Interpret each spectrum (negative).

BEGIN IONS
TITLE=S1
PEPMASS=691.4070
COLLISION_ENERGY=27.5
487.3436 100 C30H47O5-
488.3466 10
END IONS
Tentatively CC(=O)OCC1OC(OC(=O)C23CCC(C)C(C)(O)C2C2=CCC4C5(C)CC(O)C(O)C(C)(C)C5CCC4(C)C2(C)CC3)C(O)C(O)C1O or a related isomer (C38H60O11, [M-H]-). Estimated probability 0.50.
Structure candidates for C38H60O11 [M-H]-, most likely first: 0.29 CC(=O)OCC1OC(OC(=O)C23CCC(C)C(C)(O)C2C2=CCC4C5(C)CC(O)C(O)C(C)(C)C5CCC4(C)C2(C)CC3)C(O)C(O)C1O | 0.71 not listed

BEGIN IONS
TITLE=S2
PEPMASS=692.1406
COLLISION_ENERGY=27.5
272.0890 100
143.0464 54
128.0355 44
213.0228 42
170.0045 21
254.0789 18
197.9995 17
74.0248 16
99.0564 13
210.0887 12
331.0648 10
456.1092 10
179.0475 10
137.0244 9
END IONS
Small ions: 143.0464 C5H7N2O3-, 128.0355 C5H6NO3-, 99.0564 C4H7N2O-, 74.0248 C2H4NO2-. Commonly read as 74.0248 (glycinate), though other structures fit.

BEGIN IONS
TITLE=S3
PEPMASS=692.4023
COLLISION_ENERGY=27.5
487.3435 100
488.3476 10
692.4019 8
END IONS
No confident match or formula.
